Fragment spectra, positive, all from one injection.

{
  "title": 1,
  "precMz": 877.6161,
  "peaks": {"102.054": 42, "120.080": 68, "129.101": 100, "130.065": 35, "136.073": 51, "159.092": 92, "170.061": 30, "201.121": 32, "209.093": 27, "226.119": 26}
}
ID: Fragments with one fitting formula: 130.065 C9H8N+, 102.054 C4H8NO2+. No confident formula. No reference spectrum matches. RT 6.0 min.

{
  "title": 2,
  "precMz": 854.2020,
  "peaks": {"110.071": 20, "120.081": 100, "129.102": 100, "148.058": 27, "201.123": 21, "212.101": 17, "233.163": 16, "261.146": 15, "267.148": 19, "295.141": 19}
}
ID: No confident formula. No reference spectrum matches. RT 6.1 min.

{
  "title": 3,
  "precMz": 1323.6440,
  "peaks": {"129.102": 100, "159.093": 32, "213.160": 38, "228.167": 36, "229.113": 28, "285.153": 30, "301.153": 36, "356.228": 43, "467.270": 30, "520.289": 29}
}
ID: No confident formula. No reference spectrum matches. RT 6.4 min.

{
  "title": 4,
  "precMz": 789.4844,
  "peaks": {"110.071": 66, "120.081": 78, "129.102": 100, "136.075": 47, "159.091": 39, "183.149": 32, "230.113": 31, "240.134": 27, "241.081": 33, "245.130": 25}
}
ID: No confident formula. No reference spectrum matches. RT 6.5 min.

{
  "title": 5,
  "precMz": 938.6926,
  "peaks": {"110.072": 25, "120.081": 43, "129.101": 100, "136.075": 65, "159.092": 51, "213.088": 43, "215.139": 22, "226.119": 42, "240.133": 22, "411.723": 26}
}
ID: No confident formula. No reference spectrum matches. RT 6.5 min.

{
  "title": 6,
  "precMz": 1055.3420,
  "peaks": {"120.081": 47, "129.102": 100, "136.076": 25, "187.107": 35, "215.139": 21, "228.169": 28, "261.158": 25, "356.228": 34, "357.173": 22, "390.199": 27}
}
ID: Fragments with one fitting formula: 136.076 C8H10NO+. No confident formula. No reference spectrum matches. RT 6.5 min.

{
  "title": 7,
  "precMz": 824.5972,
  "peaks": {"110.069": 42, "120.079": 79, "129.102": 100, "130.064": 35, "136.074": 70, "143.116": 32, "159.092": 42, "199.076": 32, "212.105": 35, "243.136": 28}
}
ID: Best ion formula, uncertain: C48H83NNaO8+. This ion alone may not settle the call. RT 6.3 min.
Peak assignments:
199.076 = C13H11O2+
130.064 = C9H8N+

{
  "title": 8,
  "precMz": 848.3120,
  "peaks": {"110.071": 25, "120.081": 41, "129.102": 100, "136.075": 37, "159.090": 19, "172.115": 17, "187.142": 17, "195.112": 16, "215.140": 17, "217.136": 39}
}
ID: No confident formula. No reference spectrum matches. RT 6.5 min.

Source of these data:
Source: Homo sapiens
MS platform: maXis
Study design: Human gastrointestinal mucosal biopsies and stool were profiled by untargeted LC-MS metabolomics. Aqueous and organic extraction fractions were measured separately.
Method: aqueous extract, maXis
Material: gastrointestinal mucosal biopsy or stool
Title: Human dataset
Accession: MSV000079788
